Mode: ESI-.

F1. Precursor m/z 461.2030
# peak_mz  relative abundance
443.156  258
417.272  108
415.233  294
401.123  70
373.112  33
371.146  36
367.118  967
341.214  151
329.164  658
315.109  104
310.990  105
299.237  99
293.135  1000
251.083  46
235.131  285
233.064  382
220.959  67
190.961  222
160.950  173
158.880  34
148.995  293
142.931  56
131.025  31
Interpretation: Ion formula probably C21H33O11-. A better scan would help confirm this. Some main peaks are unassigned, so the spectrum may be mixed. Observed at 41.2 min. Energy setting: 35.

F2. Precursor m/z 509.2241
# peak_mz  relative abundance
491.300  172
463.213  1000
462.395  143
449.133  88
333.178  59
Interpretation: Ion formula probably C22H37O13-. Observed at 41.4 min. Energy setting: 35.

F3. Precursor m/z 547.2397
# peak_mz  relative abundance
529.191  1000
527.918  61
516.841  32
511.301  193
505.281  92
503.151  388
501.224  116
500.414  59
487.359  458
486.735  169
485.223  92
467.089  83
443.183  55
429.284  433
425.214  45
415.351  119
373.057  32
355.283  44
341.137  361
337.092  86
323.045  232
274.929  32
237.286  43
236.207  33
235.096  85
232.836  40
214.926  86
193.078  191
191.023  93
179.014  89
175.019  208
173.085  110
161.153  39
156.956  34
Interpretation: Ion formula probably C25H39O13-. A better scan would help confirm this. Some main peaks are unassigned, so the spectrum may be mixed. Observed at 41.5 min. Energy setting: 35.

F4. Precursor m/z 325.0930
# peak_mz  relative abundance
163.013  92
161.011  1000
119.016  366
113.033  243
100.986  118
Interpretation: Ion formula probably C15H17O8-. A better scan would help confirm this. Some main peaks are unassigned, so the spectrum may be mixed. Observed at 41.7 min. Energy setting: 35.

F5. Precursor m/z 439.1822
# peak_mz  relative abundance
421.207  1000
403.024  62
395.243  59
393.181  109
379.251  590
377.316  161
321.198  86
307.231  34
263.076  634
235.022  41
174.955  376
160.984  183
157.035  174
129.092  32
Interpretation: Ion formula probably C18H31O12-. Some main peaks are unassigned, so the spectrum may be mixed. Observed at 41.8 min. Energy setting: 35.

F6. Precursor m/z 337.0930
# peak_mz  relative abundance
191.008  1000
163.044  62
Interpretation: Ion formula probably C16H17O8-. A better scan would help confirm this. Some main peaks are unassigned, so the spectrum may be mixed. Observed at 41.9 min. Energy setting: 35.

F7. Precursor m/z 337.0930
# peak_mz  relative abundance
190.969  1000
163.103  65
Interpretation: Ion formula probably C16H17O8-. A better scan would help confirm this. Some main peaks are unassigned, so the spectrum may be mixed. Observed at 41.9 min. Energy setting: 35.

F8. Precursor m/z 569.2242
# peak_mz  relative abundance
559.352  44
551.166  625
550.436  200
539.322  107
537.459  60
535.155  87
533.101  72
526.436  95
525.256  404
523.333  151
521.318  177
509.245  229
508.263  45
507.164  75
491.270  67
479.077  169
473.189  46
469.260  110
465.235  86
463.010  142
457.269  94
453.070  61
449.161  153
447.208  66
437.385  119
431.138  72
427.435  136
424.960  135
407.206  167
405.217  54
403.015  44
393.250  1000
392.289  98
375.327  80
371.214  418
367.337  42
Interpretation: Ion formula probably C27H37O13-. Another ion of the same compound would help confirm this. Some main peaks are unassigned, so the spectrum may be mixed. Observed at 42.0 min. Energy setting: 35.

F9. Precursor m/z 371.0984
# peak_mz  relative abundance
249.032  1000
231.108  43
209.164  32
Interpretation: Formula candidates: C16H18F2N2O4P- (score 0.37, explains 83%). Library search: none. Observed at 42.0 min. Energy setting: 35.

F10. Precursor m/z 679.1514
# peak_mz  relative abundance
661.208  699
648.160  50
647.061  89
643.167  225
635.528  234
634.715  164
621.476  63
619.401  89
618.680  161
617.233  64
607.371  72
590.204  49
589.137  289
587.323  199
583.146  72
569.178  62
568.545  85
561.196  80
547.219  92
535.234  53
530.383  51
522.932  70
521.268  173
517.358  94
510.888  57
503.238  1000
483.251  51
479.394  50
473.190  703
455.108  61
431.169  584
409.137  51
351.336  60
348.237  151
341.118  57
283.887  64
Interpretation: Ion formula probably C30H31O18-. A better scan would help confirm this. Some main peaks are unassigned, so the spectrum may be mixed. Observed at 42.0 min. Energy setting: 35.

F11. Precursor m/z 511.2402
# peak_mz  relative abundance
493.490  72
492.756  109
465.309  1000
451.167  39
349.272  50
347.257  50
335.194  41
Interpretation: Ion formula probably C22H39O13-. A better scan would help confirm this. Some main peaks are unassigned, so the spectrum may be mixed. Observed at 42.2 min. Energy setting: 35.

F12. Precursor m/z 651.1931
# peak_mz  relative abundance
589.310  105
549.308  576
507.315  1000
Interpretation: Ion formula probably C30H35O16-. A better scan would help confirm this. Some main peaks are unassigned, so the spectrum may be mixed. Observed at 42.5 min. Energy setting: 35.

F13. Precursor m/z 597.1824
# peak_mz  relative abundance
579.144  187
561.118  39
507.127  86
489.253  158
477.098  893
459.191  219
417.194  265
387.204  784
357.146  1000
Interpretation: Ion formula probably C27H33O15-. A better scan would help confirm this. Observed at 42.5 min. Energy setting: 35.

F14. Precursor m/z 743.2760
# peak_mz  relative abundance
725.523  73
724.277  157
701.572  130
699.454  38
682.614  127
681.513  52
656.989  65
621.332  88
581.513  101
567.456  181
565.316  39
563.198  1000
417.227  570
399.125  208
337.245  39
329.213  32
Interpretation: Ion formula probably C34H47O18-. Observed at 42.5 min. Energy setting: 35.
Fragment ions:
  m/z 563.198 C24H35O15-
  m/z 417.227 C24H33O6-
  m/z 399.125 C25H19O5-

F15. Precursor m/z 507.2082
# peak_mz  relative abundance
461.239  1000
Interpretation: The ion is C22H35O13-. A better scan would help confirm this. Some main peaks are unassigned, so the spectrum may be mixed. Observed at 43.0 min. Energy setting: 35.

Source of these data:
Listed for the study as a whole: Petroselinum crispum, blank sample
Mass spectrometer: LTQ-FT (Thermo Fisher Scientific)
Run details: cultivar: Paramount; treatment: greenhouse grown, 15N labeled; organism: Petroselinum crispum
Data set: LC-MS analysis of parsley
